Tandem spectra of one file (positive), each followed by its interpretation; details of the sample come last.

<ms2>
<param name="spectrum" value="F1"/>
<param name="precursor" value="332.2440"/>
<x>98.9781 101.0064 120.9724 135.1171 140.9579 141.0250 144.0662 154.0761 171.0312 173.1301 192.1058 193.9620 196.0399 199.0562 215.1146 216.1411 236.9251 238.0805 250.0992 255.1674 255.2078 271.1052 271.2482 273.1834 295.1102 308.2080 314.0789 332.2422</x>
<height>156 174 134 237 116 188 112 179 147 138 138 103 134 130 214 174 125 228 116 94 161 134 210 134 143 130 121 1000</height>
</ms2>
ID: Tentative composition C17H34NO5+. A better scan would help confirm this. Some main peaks are unassigned, so the spectrum may be mixed. Observed at 3.8 min.

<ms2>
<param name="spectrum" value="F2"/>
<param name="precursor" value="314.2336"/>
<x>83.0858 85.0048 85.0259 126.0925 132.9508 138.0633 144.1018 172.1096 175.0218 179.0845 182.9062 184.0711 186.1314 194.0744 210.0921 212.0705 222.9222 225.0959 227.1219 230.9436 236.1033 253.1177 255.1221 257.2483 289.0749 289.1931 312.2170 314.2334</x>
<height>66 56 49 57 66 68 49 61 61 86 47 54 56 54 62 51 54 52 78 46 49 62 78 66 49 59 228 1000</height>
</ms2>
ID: Ion formula C17H32NO4+; adduct and structure open. A better scan would help confirm this. Observed at 4.3 min.

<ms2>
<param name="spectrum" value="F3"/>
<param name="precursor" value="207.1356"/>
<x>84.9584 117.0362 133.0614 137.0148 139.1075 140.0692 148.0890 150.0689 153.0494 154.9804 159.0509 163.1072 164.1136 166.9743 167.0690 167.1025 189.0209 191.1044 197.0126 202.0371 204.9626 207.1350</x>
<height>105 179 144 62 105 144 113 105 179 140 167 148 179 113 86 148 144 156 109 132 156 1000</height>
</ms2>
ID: Tentative composition C11H20NaO2+. Another ion of the same compound would help confirm this. Some main peaks are unassigned, so the spectrum may be mixed. Observed at 4.1 min.

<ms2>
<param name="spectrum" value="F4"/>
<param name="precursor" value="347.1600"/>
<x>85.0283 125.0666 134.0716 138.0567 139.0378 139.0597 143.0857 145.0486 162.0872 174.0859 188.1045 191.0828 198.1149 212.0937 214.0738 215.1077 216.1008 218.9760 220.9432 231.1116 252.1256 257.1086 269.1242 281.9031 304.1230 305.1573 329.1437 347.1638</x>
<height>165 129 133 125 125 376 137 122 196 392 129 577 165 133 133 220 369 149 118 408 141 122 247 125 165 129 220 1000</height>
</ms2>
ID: The ion at 174.0859 would be the monomer if this is a proton-bound dimer. By mass alone: 143.0857 C11H11+, 85.0283 C4H5O2+. No confident formula. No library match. Observed at 3.9 min.

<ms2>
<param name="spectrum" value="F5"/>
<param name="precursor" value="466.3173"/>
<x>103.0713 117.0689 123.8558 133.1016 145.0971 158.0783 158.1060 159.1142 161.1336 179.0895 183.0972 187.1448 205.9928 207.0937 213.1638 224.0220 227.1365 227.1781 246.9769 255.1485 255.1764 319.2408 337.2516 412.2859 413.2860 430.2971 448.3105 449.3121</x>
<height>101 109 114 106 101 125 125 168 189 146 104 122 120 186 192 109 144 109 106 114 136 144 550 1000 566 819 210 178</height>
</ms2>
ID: Ion formula C26H44NO6+; adduct and structure open. Observed at 4.2 min.

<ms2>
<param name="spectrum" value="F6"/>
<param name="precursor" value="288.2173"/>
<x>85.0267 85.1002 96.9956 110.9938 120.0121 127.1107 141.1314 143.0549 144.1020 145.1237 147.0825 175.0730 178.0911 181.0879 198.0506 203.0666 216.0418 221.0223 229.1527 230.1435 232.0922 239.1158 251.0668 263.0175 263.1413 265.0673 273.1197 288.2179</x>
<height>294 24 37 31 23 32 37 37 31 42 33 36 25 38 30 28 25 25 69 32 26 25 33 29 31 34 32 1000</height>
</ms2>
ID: Ion formula C15H30NO4+; adduct and structure open. Observed at 3.8 min.

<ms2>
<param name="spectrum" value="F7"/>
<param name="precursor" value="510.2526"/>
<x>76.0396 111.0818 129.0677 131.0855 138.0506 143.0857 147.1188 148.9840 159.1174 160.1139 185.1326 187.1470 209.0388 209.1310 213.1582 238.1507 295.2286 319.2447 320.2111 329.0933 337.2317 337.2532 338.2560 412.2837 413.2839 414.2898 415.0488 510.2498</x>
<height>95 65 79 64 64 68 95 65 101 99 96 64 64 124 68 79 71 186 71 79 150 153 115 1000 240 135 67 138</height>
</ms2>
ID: Tentative composition C26H40NO7S+. (p = 0.56). Observed at 3.9 min.
Peak formulas, by exact mass: 76.0396 C2H6NO2+ | 131.0855 C10H11+ | 143.0857 C11H11+ | 159.1174 C12H15+ | 185.1326 C14H17+ | 187.1470 C14H19+ | 319.2447 C21H35S+ (C5H5NO7 lost) | 412.2837 C26H38NO3+ (H2O4S lost) | 510.2498 C26H40NO7S+ (precursor)

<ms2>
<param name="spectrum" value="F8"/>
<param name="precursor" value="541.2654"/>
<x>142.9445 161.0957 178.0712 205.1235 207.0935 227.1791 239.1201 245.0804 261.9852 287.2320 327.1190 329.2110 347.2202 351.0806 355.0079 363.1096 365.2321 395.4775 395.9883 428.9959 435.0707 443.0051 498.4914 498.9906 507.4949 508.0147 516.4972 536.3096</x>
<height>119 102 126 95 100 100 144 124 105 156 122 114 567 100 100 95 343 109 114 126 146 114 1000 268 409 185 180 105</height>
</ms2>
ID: Tentative composition C27H41O11+. A better scan would help confirm this. Some main peaks are unassigned, so the spectrum may be mixed. Observed at 3.8 min.

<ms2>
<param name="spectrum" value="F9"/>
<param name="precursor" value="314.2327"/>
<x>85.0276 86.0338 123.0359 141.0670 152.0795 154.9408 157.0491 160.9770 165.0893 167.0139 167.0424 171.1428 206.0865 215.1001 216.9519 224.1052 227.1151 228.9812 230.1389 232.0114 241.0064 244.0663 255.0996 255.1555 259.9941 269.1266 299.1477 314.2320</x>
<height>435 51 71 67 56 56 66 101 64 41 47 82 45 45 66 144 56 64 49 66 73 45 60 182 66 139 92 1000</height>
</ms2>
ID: Tentative composition C17H32NO4+. Observed at 4.3 min.

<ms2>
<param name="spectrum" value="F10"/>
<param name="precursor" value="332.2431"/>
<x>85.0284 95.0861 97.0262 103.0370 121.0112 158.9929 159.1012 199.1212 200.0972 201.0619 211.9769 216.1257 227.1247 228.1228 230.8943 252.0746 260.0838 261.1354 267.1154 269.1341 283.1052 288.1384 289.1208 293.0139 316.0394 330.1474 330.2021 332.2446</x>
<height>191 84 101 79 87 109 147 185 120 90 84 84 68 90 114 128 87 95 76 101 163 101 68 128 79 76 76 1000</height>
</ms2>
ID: By mass alone: 159.1012 C8H15O3+, 85.0284 C4H5O2+. No confident formula. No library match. Observed at 3.8 min.

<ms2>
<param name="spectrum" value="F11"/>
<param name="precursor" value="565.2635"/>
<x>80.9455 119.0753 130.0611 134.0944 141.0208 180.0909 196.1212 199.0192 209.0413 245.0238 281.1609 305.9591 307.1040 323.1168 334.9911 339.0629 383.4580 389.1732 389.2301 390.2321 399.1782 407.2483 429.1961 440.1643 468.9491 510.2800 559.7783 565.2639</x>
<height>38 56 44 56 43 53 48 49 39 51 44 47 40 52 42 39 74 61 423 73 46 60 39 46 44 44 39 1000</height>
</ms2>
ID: Tentative composition C27H42NaO11+. A better scan would help confirm this. (p = 0.76). Observed at 3.7 min.
Peak formulas, by exact mass: 209.0413 C8H10NaO5+ | 389.2301 C21H34NaO5+ (C6H8O6 lost) | 399.1782 C21H28NaO6+ (C6H14O5 lost) | 440.1643 C19H29NaO10+• | 565.2639 C27H42NaO11+ (precursor)

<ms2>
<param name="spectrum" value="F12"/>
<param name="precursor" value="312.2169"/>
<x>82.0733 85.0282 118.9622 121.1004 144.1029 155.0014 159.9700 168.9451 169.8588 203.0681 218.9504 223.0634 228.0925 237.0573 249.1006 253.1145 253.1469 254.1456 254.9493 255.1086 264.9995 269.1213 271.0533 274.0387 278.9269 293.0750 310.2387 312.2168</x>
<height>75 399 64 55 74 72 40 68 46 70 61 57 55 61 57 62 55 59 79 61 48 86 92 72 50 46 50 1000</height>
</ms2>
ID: Ion formula C17H30NO4+; adduct and structure open. Observed at 4.0 min.

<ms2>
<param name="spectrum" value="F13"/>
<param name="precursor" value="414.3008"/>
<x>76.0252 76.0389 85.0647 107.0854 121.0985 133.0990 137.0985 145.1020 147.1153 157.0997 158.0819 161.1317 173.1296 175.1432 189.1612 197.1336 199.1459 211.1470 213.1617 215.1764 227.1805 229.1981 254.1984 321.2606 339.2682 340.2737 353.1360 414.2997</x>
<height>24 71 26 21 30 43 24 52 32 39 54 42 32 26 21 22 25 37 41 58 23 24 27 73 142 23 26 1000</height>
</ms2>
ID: Ion formula C26H40NO3+; adduct and structure open. Observed at 4.1 min.

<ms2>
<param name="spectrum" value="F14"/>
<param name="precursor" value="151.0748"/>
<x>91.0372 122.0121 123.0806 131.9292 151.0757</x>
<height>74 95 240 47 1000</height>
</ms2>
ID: Tentative composition C9H11O2+. A better scan would help confirm this. (p = 0.81). Observed at 4.3 min.
Peak formulas, by exact mass: 123.0806 C8H11O+ (CO lost) | 151.0757 C9H11O2+ (precursor)
Chance of each structure for C9H10O2 [M+H]+: 2-methyltricyclo[3.2.1.02,7]octane-6,8-dione, CC12CCC3C(=O)C1C2C3=O: 0.07 | spiro[4.4]non-1-ene-3,4-dione, O=C1C=CC2(CCCC2)C1=O: 0.04 | CC1=CC(=O)C(C)=C(C)C1=O: 0.04 | other: 0.85

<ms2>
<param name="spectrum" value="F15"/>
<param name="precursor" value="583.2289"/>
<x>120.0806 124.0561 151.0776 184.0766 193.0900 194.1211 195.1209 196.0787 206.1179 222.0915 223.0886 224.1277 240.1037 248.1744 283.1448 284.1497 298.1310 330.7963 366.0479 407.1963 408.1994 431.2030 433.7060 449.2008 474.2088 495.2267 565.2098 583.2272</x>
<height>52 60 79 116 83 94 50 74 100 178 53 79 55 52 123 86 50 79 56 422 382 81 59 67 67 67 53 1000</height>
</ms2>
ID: Likely COc1ccccc1OCCNCC(COc1cccc2[nH]c3ccccc3c12)OC1OC(C(=O)O)C(O)C(O)C1O or a close isomer (C30H34N2O10, [M+H]+). (p = 0.75). Observed at 3.8 min.
Peak formulas, by exact mass: 120.0806 C8H10N+ | 206.1179 C12H16NO2+ | 222.0915 C15H12NO+ | 224.1277 C12H18NO3+ | 284.1497 C14H22NO5+ | 298.1310 C17H18N2O3+• | 366.0479 C18H10N2O7+• | 407.1963 C24H27N2O4+ (C6H8O6 lost) | 408.1994 C21H30NO7+ (C9H5NO3 lost) | 583.2272 C30H35N2O10+ (precursor)
Chance of each structure for C30H34N2O10 [M+H]+: COc1ccccc1OCCNCC(COc1cccc2[nH]c3ccccc3c12)OC1OC(C(=O)O)C(O)C(O)C1O: 0.43 | COc1ccccc1OCCN(CC(O)COc1cccc2[nH]c3ccccc3c12)C1OC(C(=O)O)C(O)C(O)C1O: 0.05 | COc1ccccc1OCCNCC(O)COc1cccc2c1c1ccccc1n2C1OC(C(=O)O)C(O)C(O)C1O (in silico): 0.04 | other: 0.48

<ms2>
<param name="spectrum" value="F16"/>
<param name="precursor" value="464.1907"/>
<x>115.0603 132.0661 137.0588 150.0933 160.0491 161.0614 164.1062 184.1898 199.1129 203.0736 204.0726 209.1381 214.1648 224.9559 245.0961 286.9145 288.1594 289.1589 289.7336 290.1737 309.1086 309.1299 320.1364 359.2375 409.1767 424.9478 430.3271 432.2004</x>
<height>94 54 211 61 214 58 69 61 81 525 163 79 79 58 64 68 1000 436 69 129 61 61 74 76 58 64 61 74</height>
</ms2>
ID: Tentative composition C23H30NO9+. A better scan would help confirm this. (p = 0.81). Observed at 3.6 min.
Peak formulas, by exact mass: 132.0661 C5H10NO3+ | 137.0588 C8H9O2+ | 164.1062 C10H14NO+ | 209.1381 C9H21O5+ | 245.0961 C18H13O+ | 288.1594 C17H22NO3+ (C6H8O6 lost) | 289.1589 C21H21O+ (C2H9NO8 lost) | 290.1737 C17H24NO3+ (C6H6O6 lost)

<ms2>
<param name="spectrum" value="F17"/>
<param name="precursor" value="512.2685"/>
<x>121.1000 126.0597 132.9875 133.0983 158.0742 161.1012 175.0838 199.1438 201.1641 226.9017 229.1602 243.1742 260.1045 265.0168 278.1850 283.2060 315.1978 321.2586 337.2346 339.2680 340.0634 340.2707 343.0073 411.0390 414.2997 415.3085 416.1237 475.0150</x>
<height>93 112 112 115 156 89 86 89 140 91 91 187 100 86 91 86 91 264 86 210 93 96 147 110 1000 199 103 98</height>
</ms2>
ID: Tentative composition C26H42NO7S+. A better scan would help confirm this. (p = 0.78). Observed at 4.2 min.
Peak formulas, by exact mass: 121.1000 C9H13+ | 201.1641 C15H21+ | 243.1742 C17H23O+ | 260.1045 C15H16O4+• | 265.0168 C12H9O5S+ | 283.2060 C20H27O+ | 315.1978 C17H31O3S+ (C9H11NO4 lost) | 339.2680 C24H35O+ (C2H7NO6S lost) | 414.2997 C26H40NO3+ (H2O4S lost) | 415.3085 C26H41NO3+•

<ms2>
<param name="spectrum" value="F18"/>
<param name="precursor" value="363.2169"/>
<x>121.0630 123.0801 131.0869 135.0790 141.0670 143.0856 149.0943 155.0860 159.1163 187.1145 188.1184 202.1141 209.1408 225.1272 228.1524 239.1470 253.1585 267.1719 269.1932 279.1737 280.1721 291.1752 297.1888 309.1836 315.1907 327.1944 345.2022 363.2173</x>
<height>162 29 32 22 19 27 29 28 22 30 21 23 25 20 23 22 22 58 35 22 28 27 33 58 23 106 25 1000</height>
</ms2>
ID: Ion formula C21H31O5+; adduct and structure open. Observed at 3.7 min.

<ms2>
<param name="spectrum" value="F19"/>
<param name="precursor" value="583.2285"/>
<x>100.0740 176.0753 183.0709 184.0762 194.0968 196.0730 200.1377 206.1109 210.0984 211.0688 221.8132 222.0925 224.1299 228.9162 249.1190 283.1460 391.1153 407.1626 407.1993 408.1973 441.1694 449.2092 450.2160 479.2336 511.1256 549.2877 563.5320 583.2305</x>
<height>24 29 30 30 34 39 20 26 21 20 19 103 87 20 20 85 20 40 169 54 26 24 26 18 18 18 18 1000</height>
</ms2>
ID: Likely COc1ccccc1OCCNCC(COc1cccc2[nH]c3ccccc3c12)OC1OC(C(=O)O)C(O)C(O)C1O or a close isomer (C30H34N2O10, [M+H]+). Observed at 3.8 min.

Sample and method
Organism: Homo sapiens
Mass spectrometer: maXis 4G
Preparation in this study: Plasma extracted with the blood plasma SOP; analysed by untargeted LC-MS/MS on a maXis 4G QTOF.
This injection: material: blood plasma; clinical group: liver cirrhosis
Title: Nobel twin study blood plasma
